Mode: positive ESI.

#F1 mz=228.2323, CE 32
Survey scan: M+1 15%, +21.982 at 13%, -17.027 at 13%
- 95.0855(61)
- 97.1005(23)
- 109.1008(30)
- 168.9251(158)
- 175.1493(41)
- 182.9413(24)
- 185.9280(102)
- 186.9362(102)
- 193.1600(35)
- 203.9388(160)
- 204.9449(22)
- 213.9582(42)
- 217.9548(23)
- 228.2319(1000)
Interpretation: Composition C14H30NO+; not identified further. A better scan would help confirm this. RT = 15.2 min

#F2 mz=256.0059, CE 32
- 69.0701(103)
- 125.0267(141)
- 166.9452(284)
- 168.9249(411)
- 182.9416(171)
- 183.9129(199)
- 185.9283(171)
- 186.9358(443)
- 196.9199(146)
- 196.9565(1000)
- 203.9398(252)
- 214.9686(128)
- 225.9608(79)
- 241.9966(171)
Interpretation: Likely inorganic or metal-containing ion. (p = 0.80). RT = 15.2 min

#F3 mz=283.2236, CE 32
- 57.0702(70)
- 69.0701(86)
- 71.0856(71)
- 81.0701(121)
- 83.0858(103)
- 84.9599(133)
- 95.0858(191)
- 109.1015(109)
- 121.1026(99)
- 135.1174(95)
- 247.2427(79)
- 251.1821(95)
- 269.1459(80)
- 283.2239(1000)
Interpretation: Small ions: 83.0858 C6H11+, 81.0701 C6H9+, 71.0856 C5H11+, 69.0701 C5H9+, 57.0702 C4H9+. No formula scored well. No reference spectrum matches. The spectrum may be mixed. RT = 15.1 min

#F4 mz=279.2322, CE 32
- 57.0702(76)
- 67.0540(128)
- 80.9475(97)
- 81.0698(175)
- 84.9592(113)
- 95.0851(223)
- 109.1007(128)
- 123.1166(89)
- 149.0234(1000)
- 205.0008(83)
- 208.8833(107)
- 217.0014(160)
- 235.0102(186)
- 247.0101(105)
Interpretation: Best ion formula, uncertain: C18H31O2+. Some main peaks are unassigned, so the spectrum may be mixed. The spectrum may be mixed. RT = 15.1 min

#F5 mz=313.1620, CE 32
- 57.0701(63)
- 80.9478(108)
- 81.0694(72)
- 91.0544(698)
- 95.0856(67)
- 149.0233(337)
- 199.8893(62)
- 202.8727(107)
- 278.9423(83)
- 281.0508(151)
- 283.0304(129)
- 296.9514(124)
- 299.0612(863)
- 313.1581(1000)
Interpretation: Small ions: 95.0856 C7H11+, 91.0544 C7H7+, 81.0694 C6H9+, 57.0701 C4H9+. Commonly read as 91.0544 (benzyl or tropylium), though other structures fit. No formula scored well. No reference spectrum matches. The spectrum may be mixed. RT = 15.1 min

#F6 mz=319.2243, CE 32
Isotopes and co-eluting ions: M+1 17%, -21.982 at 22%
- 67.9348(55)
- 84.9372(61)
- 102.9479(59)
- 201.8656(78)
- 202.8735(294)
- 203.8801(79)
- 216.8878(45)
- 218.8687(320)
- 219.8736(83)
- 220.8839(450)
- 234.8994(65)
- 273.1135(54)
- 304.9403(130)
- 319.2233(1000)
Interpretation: Best ion formula, uncertain: C18H32NaO3+. This ion alone may not settle the call. Some main peaks are unassigned, so the spectrum may be mixed. RT = 15.2 min

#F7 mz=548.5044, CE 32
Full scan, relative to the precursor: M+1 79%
- 57.0703(89) (C4H9+)
- 80.9476(144)
- 107.0492(1000) (C7H7O+)
- 127.8253(68)
- 149.0601(862) (C9H9O2+)
- 163.1103(95)
- 167.0705(282) (C9H11O3+)
- 419.3426(167)
Interpretation: [M+NH4]+ of C35H62O3; probably Irganox 1076, CCCCCCCCCCCCCCCCCCOC(=O)CCc1cc(C(C)(C)C)c(O)c(C(C)(C)C)c1 or a near isomer. (p = 0.81). RT = 15.1 min.
Structure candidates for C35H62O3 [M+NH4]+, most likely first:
- Irganox 1076, CCCCCCCCCCCCCCCCCCOC(=O)CCc1cc(C(C)(C)C)c(O)c(C(C)(C)C)c1, p=81%
- other, p=19%

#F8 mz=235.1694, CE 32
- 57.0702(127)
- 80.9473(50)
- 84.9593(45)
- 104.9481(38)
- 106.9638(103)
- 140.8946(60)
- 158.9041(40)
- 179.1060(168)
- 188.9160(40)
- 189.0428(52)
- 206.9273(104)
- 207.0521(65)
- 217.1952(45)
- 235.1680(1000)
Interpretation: Composition C15H23O2+; not identified further. The spectrum may be mixed. RT = 15.1 min

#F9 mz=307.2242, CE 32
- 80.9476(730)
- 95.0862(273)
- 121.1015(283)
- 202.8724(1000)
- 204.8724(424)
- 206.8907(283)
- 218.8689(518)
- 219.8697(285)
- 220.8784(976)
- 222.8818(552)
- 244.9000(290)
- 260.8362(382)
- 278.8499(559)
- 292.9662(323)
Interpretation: Best ion formula, uncertain: C17H32NaO3+. This ion alone may not settle the call. The spectrum may be mixed. RT = 15.2 min

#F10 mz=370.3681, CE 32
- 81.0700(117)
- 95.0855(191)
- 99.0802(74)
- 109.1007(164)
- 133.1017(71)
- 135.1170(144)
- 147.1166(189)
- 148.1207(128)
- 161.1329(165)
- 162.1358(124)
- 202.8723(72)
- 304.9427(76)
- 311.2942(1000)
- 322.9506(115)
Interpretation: Mass differences fit C3H9N to 311.2942. Candidate ion formulas, none certain: C23H48NO2+ (59% of fragment height). The first would be C23H47NO2 as [M+H]+. Under C23H48NO2+: fragments: 311.2942 C20H39O2+, 161.1329 C12H17+, 147.1166 C11H15+, 135.1170 C10H15+, 133.1017 C10H13+, 109.1007 C8H13+, 99.0802 C6H11O+, 95.0855 C7H11+, 81.0700 C6H9+. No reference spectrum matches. The spectrum may be mixed. RT = 15.1 min

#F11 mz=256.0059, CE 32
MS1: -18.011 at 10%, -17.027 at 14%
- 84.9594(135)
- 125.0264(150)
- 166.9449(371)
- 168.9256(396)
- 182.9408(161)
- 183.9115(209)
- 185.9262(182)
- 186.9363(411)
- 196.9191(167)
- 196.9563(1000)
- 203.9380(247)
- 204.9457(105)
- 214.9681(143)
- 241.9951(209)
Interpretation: Likely inorganic or metal-containing ion. (p = 0.80). RT = 15.1 min

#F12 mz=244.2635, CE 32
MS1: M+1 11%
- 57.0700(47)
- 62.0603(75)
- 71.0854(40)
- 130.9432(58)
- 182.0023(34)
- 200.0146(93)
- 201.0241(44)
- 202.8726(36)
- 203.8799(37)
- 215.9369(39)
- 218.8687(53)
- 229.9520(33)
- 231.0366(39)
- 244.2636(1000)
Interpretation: Ion C15H34NO+, likely [M+H]+ of C15H33NO; structure open. RT = 15.2 min

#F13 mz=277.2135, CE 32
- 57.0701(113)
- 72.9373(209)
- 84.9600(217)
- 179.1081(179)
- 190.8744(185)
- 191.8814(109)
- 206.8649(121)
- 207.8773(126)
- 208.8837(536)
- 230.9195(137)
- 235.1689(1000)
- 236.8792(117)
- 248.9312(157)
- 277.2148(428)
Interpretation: Composition C16H30NaO2+; not identified further. This ion alone may not settle the call. The spectrum may be mixed. RT = 15.1 min

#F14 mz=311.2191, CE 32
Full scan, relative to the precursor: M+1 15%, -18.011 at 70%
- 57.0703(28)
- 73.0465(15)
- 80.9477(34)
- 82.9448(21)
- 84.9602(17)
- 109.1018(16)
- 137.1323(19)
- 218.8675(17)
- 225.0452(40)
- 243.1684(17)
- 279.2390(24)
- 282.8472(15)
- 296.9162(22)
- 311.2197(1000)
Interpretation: Best ion formula, uncertain: C16H32NaO4+. A better scan would help confirm this. RT = 15.1 min

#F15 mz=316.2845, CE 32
- 57.0701(235) (C4H9+)
- 70.0651(188) (C4H8N+)
- 71.0856(210) (C5H11+)
- 74.0596(53) (C3H8NO+)
- 79.0740(55)
- 85.1013(119) (C6H13+)
- 88.0757(665) (C4H10NO+)
- 102.0914(92) (C5H12NO+)
- 106.0863(1000) (C4H12NO2+)
- 134.0811(71) (C5H12NO3+)
- 256.2630(42) (C16H34NO+)
- 298.3114(189)
Interpretation: Ion C18H38NO3+, likely [M+H]+ of C18H37NO3; structure open. (p = 0.70) The spectrum may be mixed. RT = 15.1 min.
Structure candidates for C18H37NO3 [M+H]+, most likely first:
- N,N-bis(2-hydroxyethyl)tetradecanamide, CCCCCCCCCCCCCC(=O)N(CCO)CCO, p=25%
- other, p=75%

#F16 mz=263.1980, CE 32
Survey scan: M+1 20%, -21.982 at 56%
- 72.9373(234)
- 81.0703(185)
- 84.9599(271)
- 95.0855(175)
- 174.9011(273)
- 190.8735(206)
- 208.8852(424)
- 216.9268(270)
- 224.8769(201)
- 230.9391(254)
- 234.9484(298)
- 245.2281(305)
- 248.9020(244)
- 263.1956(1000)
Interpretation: Likely inorganic or metal-containing ion. (p = 0.80). RT = 15.1 min

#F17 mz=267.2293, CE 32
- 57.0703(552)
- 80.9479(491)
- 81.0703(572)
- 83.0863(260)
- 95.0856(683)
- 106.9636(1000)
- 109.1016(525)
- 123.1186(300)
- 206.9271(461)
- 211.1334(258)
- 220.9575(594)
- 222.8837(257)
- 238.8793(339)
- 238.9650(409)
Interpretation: Small ions: 57.0703 C4H9+. No formula scored well. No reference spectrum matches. The spectrum may be mixed. RT = 15.1 min

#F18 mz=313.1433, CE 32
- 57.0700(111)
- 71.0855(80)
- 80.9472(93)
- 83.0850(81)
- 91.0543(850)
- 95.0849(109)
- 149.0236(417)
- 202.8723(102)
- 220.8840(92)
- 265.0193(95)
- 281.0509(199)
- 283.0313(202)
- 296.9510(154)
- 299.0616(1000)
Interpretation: Small ions: 91.0543 C7H7+, 83.0850 C6H11+, 71.0855 C5H11+, 57.0700 C4H9+. Commonly read as 91.0543 (benzyl or tropylium), though other structures fit. No formula scored well. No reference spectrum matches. The spectrum may be mixed. RT = 15.1 min

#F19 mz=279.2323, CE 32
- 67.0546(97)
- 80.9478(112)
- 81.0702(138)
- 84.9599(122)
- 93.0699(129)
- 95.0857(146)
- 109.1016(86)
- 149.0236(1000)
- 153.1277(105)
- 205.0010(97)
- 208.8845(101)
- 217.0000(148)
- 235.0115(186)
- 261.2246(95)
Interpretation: Best ion formula, uncertain: C18H31O2+. Some main peaks are unassigned, so the spectrum may be mixed. The spectrum may be mixed. RT = 15.2 min

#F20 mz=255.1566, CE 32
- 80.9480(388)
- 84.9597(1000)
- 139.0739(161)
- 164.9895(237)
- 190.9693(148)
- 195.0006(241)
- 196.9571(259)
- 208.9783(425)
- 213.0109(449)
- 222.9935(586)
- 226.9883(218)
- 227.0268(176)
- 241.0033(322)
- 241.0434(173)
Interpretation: No formula scored well. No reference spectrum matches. The spectrum may be mixed. RT = 15.2 min

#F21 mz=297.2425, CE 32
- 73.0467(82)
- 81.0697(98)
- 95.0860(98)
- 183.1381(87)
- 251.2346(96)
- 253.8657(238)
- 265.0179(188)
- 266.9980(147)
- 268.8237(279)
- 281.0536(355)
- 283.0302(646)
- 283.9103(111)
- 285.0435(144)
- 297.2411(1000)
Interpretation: Best ion formula, uncertain: C18H33O3+. Some main peaks are unassigned, so the spectrum may be mixed. The spectrum may be mixed. RT = 15.2 min

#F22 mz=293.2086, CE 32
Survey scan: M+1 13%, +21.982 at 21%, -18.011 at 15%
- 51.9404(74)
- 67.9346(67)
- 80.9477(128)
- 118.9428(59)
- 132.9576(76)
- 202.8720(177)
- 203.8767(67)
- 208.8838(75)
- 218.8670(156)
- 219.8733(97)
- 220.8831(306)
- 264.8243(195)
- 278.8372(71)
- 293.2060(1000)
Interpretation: Likely inorganic or metal-containing ion. (p = 0.80). RT = 15.2 min

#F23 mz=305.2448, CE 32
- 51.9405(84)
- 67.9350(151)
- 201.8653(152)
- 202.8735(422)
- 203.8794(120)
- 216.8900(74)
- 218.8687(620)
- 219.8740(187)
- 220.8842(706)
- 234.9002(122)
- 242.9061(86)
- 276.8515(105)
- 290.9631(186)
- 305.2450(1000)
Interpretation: Composition C18H34NaO2+; not identified further. This ion alone may not settle the call. Some main peaks are unassigned, so the spectrum may be mixed. The spectrum may be mixed. RT = 15.1 min

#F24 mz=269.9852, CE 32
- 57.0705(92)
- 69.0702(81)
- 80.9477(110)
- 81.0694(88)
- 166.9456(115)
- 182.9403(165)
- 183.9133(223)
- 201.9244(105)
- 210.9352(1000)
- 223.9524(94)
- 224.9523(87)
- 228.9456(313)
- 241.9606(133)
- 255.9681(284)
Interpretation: Likely inorganic or metal-containing ion. (p = 0.80). RT = 15.1 min

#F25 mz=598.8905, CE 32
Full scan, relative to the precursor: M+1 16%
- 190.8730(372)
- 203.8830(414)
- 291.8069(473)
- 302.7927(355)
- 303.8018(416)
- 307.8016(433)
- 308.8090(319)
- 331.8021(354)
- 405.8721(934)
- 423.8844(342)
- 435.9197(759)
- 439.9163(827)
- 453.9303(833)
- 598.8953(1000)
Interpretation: Likely inorganic or metal-containing ion. (p = 0.80). RT = 15.1 min

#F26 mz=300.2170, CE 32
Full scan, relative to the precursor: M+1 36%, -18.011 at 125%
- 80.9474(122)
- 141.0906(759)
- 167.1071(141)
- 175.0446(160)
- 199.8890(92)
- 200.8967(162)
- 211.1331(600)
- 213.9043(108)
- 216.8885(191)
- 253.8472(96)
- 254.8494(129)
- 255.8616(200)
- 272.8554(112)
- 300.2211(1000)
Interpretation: Candidate ion formulas, none certain: C16H30NO4+ (36% of fragment height). Under C16H30NO4+: fragment formulas: 211.1331 C12H19O3+, 167.1071 C10H15O2+, 141.0906 C8H13O2+. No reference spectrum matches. RT = 15.1 min

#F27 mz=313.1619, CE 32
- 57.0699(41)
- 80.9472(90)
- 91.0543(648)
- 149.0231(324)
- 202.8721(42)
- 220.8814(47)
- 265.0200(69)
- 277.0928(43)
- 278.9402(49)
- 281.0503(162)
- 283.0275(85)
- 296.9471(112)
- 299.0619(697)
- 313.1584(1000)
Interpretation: Small ions: 91.0543 C7H7+, 57.0699 C4H9+. Commonly read as 91.0543 (benzyl or tropylium), though other structures fit. No formula scored well. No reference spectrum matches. The spectrum may be mixed. RT = 15.2 min

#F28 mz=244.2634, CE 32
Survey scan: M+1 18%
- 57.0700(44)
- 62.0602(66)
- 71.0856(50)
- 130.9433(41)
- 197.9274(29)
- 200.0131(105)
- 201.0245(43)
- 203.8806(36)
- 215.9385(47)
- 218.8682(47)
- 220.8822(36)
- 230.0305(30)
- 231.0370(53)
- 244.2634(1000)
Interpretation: Ion C15H34NO+, likely [M+H]+ of C15H33NO; structure open. RT = 15.1 min

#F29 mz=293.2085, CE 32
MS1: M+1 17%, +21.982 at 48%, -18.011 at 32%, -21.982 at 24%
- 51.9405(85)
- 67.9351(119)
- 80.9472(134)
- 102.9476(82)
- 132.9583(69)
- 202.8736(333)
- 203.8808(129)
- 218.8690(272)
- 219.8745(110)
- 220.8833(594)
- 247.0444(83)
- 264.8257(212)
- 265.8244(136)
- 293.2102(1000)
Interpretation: Likely inorganic or metal-containing ion. (p = 0.80). RT = 15.1 min

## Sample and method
Organism: Homo sapiens
MS platform: Thermo Q Exactive HF-X Orbitrap
Study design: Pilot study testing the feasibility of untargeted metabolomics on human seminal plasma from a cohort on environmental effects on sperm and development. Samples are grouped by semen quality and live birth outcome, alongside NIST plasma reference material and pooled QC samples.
Run details: birth outcome: Not-live birth; clinical group: normal semen quality; material: seminal plasma; seminal quality: NSQ; chromatography: Reversed phase; Acquity UPLC HSS T3 C18 (100 x 2.1mm, 1.8um)
Title: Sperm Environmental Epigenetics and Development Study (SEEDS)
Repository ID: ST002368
